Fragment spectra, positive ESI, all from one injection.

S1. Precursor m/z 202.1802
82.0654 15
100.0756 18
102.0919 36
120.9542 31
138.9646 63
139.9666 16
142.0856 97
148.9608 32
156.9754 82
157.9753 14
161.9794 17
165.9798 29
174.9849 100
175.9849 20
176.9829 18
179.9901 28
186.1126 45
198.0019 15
Tentative composition C11H24NO2+. A better scan would help confirm this. Much of the strong signal is not assigned to this ion. Eluted at 16 s.

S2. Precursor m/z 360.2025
100.0759 4
101.0597 4
110.0602 4 C6H8NO+
126.0916 4
128.0709 100 C6H10NO2+
129.0747 5
138.0571 5 C7H8NO2+
156.0660 24 C7H10NO3+
174.0755 15 C7H12NO4+
360.2074 3 C17H30NO7+ precursor
C17H30NO7+; most likely C17H29NO7 as [M+H]+. No structure assigned. Eluted at 187 s.

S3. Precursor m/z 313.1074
145.0649 21 C10H9O+
157.0645 25 C11H9O+
179.0874 15 C14H11+
183.0820 27 C13H11O+
193.1012 15 C15H13+
195.0799 24 C14H11O+
203.0844 32 C16H11+
207.0813 100 C15H11O+
208.0852 21
209.0962 40 C15H13O+
211.0755 16 C14H11O2+
221.0971 69 C16H13O+ loss of C2H4O4
231.0814 27 C17H11O+ loss of CH6O4
235.0762 26 C16H11O2+ loss of C2H6O3
239.1092 15 C16H15O2+ loss of C2H2O3
249.0899 42 C17H13O2+ loss of CH2O2 + H2O
253.0862 15 C16H13O3+ loss of C2H4O2
267.1011 32 C17H15O3+ loss of CH2O2
C18H17O5+; most likely C18H16O5 as [M+H]+. No structure assigned. Eluted at 169 s.

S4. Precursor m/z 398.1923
110.0710 9 C5H8N3+
136.0773 4
244.1497 4
307.1703 4
316.1659 17 C17H22N3O3+ loss of CH6O4
317.1452 4
317.1688 5
318.1838 4
319.1627 4
334.1759 28 C17H24N3O4+ loss of CH2O2 + H2O
335.1804 7
337.1762 7 C17H25N2O5+ loss of CH3NO2
352.1885 100 C17H26N3O5+ loss of CH2O2
353.1866 17
354.1978 6
380.1821 4
398.1941 41 C18H28N3O7+ precursor
Tentative composition C18H28N3O7+. Eluted at 159 s.

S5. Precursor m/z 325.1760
83.0860 10 C6H11+
110.0711 8
124.0768 15 C7H10NO+
126.0907 23 C7H12NO+
136.0761 70 C8H10NO+
137.0598 10 C8H9O2+
137.0834 8
154.1226 7 C9H16NO+
156.0803 9 C11H10N+
162.0899 7
164.0712 100 C9H10NO2+
165.0748 8
182.0841 27 C9H12NO3+
224.1377 8
236.1666 9 C14H22NO2+ loss of C2H3NO3
307.1712 9
323.1489 11
323.1997 16
Tentative composition C16H25N2O5+. A better scan would help confirm this. Eluted at 196 s.

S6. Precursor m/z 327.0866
123.0455 10 C7H7O2+
137.0219 5
145.0651 9 C10H9O+
147.0431 7 C9H7O2+
179.0885 6 C14H11+
207.0797 7 C15H11O+
211.0747 8 C14H11O2+
219.0814 9 C16H11O+
235.0765 15 C16H11O2+ loss of C2H4O4
253.0851 17 C16H13O3+ loss of C2H2O3
263.0707 100 C17H11O3+ loss of CH2O2 + H2O
264.0763 9
270.1725 10
279.0623 8
281.0811 18 C17H13O4+ loss of CH2O2
291.0671 6 C18H11O4+ loss of 2 H2O
309.0738 8 C18H13O5+ loss of H2O
325.1748 6
C18H15O6+; most likely C18H14O6 as [M+H]+. No structure assigned. Eluted at 179 s.

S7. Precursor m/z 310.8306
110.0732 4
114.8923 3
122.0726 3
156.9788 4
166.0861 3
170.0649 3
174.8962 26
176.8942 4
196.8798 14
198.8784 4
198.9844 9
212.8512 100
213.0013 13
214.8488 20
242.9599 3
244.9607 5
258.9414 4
Reads as inorganic or metal-containing ion. Eluted at 15 s.

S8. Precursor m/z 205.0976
91.0542 15 C7H7+
115.0541 21 C9H7+ loss of C2H6N2O2
116.0573 7
117.0577 16
118.0652 100 C8H8N+ from *c1c[nH]c2ccccc12
119.0677 7
128.0575 5
130.0666 20 C9H8N+ indolylmethyl (quinolinium)
132.0815 37 C9H10N+ from *Cc1c[nH]c2ccccc12
142.0662 27 C10H8N+ loss of CH5NO2
143.0729 29
144.0810 43 C10H10N+ loss of CH3NO2
145.0853 4
146.0600 87 C9H8NO+ loss of C2H5NO
147.0604 7
159.0920 14 C10H11N2+ tryptophan immonium
170.0591 17 C11H8NO+ loss of H2O + NH3
188.0734 10 C11H10NO2+ loss of NH3
[M+H]+ of C11H12N2O2, probably Tryptophan, NC(Cc1c[nH]c2ccccc12)C(=O)O. Eluted at 62 s.
Ranked candidates for C11H12N2O2 [M+H]+: Tryptophan, NC(Cc1c[nH]c2ccccc12)C(=O)O 0.72; other 0.28

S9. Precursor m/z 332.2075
100.0766 10 C5H10NO+
101.0606 8 C5H9O2+
109.1014 4 C8H13+
112.0750 6 C6H10NO+
137.0976 18 C9H13O+
138.0960 5
154.1249 8 C9H16NO+
158.1174 5 C8H16NO2+
172.1344 7 C9H18NO2+
236.1664 14 C14H22NO2+ loss of C2H8O4
237.1702 3
272.1864 100 C14H26NO4+ loss of C2H4O2
273.1905 11
312.1941 4
330.2210 9
332.2061 21 C16H30NO6+ precursor
C16H30NO6+; most likely C16H29NO6 as [M+H]+. No structure assigned. Eluted at 185 s.

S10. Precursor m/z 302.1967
84.0820 26 C5H10N+
100.0760 40 C5H10NO+
101.0606 20 C5H9O2+
112.0756 100 C6H10NO+
121.1008 11 C9H13+
131.0853 13 C10H11+
138.0923 12 C8H12NO+
139.1114 14 C9H15O+
140.0704 48 C7H10NO2+
149.0994 21
156.1016 16 C8H14NO2+
166.1230 33 C10H16NO+
168.1019 18 C9H14NO2+
184.1321 67 C10H18NO2+
238.1798 55 C14H24NO2+ loss of CH2O2 + H2O
266.1753 68 C15H24NO3+ loss of 2 H2O
284.1862 12 C15H26NO4+ loss of H2O
302.1949 58 C15H28NO5+ precursor
C15H28NO5+; most likely C15H27NO5 as [M+H]+. No structure assigned. Eluted at 180 s.

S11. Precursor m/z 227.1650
69.0698 10 C5H9+
79.0548 13 C6H7+
81.0706 30 C6H9+
91.0546 11 C7H7+
93.0703 41 C7H9+
95.0867 25 C7H11+
105.0685 16 C8H9+
107.0865 100 C8H11+
109.1014 19 C8H13+
111.0448 9 C6H7O2+
119.0859 18 C9H11+
121.1030 44 C9H13+
125.0980 13 C8H13O+
135.1164 21 C10H15+ loss of C3H8O3
139.0760 11 C8H11O2+ loss of C5H12O
150.0928 13
163.1475 50 C12H19+ loss of CH2O2 + H2O
173.1306 12
C13H23O3+; most likely C13H22O3 as [M+H]+. No structure assigned. Eluted at 197 s.

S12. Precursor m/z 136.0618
67.0294 9
82.0402 9
92.0250 17
93.0454 4
94.0402 7
98.9850 4
102.9430 4
109.0518 4 C3H9O4+ loss of HCN
110.0355 31
118.9202 10
119.0355 100 C4H7O4+ loss of NH3
120.0387 5
136.0623 35 C4H10NO4+ precursor
Tentative composition C4H10NO4+. Eluted at 17 s.

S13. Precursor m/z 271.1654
82.0667 4 C5H8N+
94.0651 8 C6H8N+
98.0970 6 C6H12N+
100.0717 4
108.0819 13 C7H10N+
109.0635 6 C7H9O+
122.0953 5 C8H12N+
126.0901 12 C7H12NO+
136.0745 21
144.1001 4
152.0664 4
154.0848 21
164.0717 4
171.1113 11
253.1568 4 C13H21N2O3+ loss of H2O
271.1646 100 C13H23N2O4+ precursor
C13H23N2O4+; most likely C13H22N2O4 as [M+H]+. No structure assigned. Eluted at 140 s.
Ranked candidates for C13H22N2O4 [M+H]+: O=C(O)CCCCN=CCC=NCCCCC(=O)O (in silico) 0.10; other 0.90

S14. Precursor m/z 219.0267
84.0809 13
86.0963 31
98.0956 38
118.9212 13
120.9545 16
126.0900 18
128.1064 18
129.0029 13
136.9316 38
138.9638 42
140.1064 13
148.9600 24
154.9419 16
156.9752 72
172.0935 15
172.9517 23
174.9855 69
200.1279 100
Reads as inorganic or metal-containing ion. A better scan would help confirm this. Eluted at 15 s.

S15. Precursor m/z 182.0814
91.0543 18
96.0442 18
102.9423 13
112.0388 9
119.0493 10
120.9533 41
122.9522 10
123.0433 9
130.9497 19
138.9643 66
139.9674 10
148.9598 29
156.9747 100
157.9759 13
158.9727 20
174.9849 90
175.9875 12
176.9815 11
C9H12NO3+; most likely C9H11NO3 as [M+H]+. No structure assigned. Much of the strong signal is not assigned to this ion. Eluted at 16 s.

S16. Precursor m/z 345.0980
123.0440 29 C7H7O2+
147.0445 17 C9H7O2+
161.0600 18 C10H9O2+
177.0536 14 C10H9O3+
183.0826 19 C13H11O+
207.0832 15 C15H11O+
211.0750 16 C14H11O2+
221.0607 16 C15H9O2+
235.0765 25 C16H11O2+
239.0712 28 C15H11O3+
241.0504 16 C14H9O4+
241.0911 15
247.0750 39 C17H11O2+ loss of CH6O5
253.0870 41 C16H13O3+ loss of C2H4O4
263.0708 100 C17H11O3+ loss of CH6O4
264.0765 23
267.0666 25 C16H11O4+ loss of C2H6O3
281.0805 54 C17H13O4+ loss of CH2O2 + H2O
C18H17O7+; most likely C18H16O7 as [M+H]+. No structure assigned. Eluted at 171 s.

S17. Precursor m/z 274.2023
83.0493 9 C5H7O+
89.0377 7 C7H5+
93.0712 7 C7H9+
100.0776 23 C5H10NO+
101.0596 20 C5H9O2+
112.0753 24 C6H10NO+
121.1023 9 C9H13+
135.0442 26 C8H7O2+
156.1393 34 C9H18NO+
163.0394 100
164.0421 15
174.1472 12
200.0829 7
210.1865 22 C13H24NO+ loss of CH2O2 + H2O
212.1653 14 C12H22NO2+ loss of C2H6O2
238.1792 26 C14H24NO2+ loss of 2 H2O
256.1917 10 C14H26NO3+ loss of H2O
274.2008 73 C14H28NO4+ precursor
C14H28NO4+; most likely C14H27NO4 as [M+H]+. No structure assigned. Class: Fatty Acyls. Eluted at 186 s.
Ranked candidates for C14H27NO4 [M+H]+: O=C(O)CCCCCCCCNCCCCC(=O)O (in silico) 0.16; other 0.84

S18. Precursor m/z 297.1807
83.0499 4 C5H7O+
97.0760 14 C5H9N2+
108.0818 4 C7H10N+
120.0826 5 C8H10N+
123.0437 5 C7H7O2+
133.0733 4
136.0652 5
177.1009 5
179.1196 8 C10H15N2O+
190.0903 6
193.0936 5
195.0714 4
195.1149 26 C10H15N2O2+
196.1159 5
197.1312 32 C10H17N2O2+
237.1097 4
295.1622 30
297.1814 100 C15H25N2O4+ precursor
Tentative composition C15H25N2O4+. Eluted at 154 s.

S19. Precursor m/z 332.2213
107.0514 13 C7H7O+
123.0449 13 C7H7O2+
137.0645 8
146.0455 7
157.0642 7 C11H9O+
159.1102 6
172.1148 16 C12H14N+
175.0788 7
186.1293 15 C13H16N+
195.0669 7
207.0779 8
214.1594 26 C15H20N+
228.1591 12 C12H22NO3+
232.1710 20 C15H22NO+
249.0938 8
252.0791 7
267.1034 10
332.2228 100 C20H30NO3+ precursor
Tentative composition C20H30NO3+. A better scan would help confirm this. Eluted at 173 s.

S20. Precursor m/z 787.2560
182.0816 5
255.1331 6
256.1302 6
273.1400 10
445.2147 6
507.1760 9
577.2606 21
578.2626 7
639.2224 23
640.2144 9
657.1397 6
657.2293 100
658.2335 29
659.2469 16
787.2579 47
Tentative composition C31H44N6O16P+. Eluted at 160 s.

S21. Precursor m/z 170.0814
80.0508 4
81.0570 6
84.9604 3
94.0662 5 C6H8N+ loss of C2H4O3
96.0815 5 C6H10N+ loss of C2H2O3
106.0666 6 C7H8N+ loss of CH2O2 + H2O
122.0598 5 C7H8NO+ loss of CH4O2
123.0689 4
124.0742 11
134.0602 100 C8H8NO+ loss of 2 H2O
135.0632 12
141.0397 5
152.0698 16 C8H10NO2+ loss of H2O
[M+H]+ of C8H11NO3, probably pyridoxine, Cc1ncc(CO)c(CO)c1O. Class: Pyridines and derivatives. Eluted at 21 s.
Ranked candidates for C8H11NO3 [M+H]+: pyridoxine, Cc1ncc(CO)c(CO)c1O 0.90; other 0.10

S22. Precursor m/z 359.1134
128.0711 71
207.0811 22 C15H11O+
211.0757 52 C14H11O2+
222.0670 27
223.0757 44 C15H11O2+
225.0917 24 C15H13O2+
235.0747 34 C16H11O2+
239.0692 53 C15H11O3+
249.0539 29 C16H9O3+
253.0851 53 C16H13O3+
263.0699 33 C17H11O3+ loss of C2H8O4
267.0655 67 C16H11O4+ loss of C3H8O3
281.0810 100 C17H13O4+ loss of C2H6O3
282.0887 30
299.0923 42 C17H15O5+ loss of C2H4O2
309.0749 48 C18H13O5+ loss of CH6O2
313.1065 42 C18H17O5+ loss of CH2O2
359.1099 22
C19H19O7+; most likely C19H18O7 as [M+H]+. No structure assigned. Eluted at 189 s.
Ranked candidates for C19H18O7 [M+H]+: Spectomycin A2, COC(=CC(=O)O)C1c2cc3cccc(O)c3c(O)c2C(=O)CC1(C)O 0.30; B-norviridin enol, COC1C(=O)C(=CO)C2(O)C(=O)c3c(ccc4c3CCC4=O)C2(C)C1O 0.19; other 0.51

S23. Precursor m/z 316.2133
84.0812 79 C5H10N+
85.0834 6
100.0779 5 C5H10NO+
101.0600 29 C5H9O2+
112.0757 64 C6H10NO+
130.0873 100 C6H12NO2+
131.0891 7
146.0616 6 C9H8NO+
154.0937 5
159.0925 5
172.1103 6
180.1403 5 C11H18NO+
188.0736 8
198.1522 8
199.0743 5
255.0643 8
298.2018 9 C16H28NO4+ loss of H2O
316.2126 15 C16H30NO5+ precursor
Tentative composition C16H30NO5+. Eluted at 191 s.

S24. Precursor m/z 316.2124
81.0708 15 C6H9+
84.0807 8 C5H10N+
95.0849 3
102.0916 100 C5H12NO+
103.0959 8
115.0389 8 C5H7O3+
123.0437 8 C7H7O2+
123.1170 32 C9H15+
128.1083 12 C7H14NO+
161.0591 8 C10H9O2+
316.2112 15 C16H30NO5+ precursor
C16H30NO5+; most likely C16H29NO5 as [M+H]+. No structure assigned. Eluted at 155 s.
Ranked candidates for C16H29NO5 [M+H]+: COC(=O)CCC(=O)OCCN1C(C)(C)CC(O)CC1(C)C 0.11; CC1(C)CC(OC(=O)CCCC(=O)O)CC(C)(C)N1CCO (in silico) 0.03; COC(=O)CCC(=O)OC1CC(C)(C)N(CCO)C(C)(C)C1 (in silico) 0.03; other 0.83

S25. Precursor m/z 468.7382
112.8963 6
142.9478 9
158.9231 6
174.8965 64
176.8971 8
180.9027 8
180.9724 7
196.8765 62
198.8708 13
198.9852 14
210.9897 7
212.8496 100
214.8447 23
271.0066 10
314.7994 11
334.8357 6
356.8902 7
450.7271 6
Reads as inorganic or metal-containing ion. Eluted at 15 s.

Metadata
Sample origin: Ceratotherium simum simum
Instrument: maXis
Preparation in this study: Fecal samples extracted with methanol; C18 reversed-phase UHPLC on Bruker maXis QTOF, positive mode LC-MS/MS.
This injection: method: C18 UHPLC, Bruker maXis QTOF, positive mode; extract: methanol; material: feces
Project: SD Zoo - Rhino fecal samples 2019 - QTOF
Keywords: rhino, transition, fecal metabolome
MassIVE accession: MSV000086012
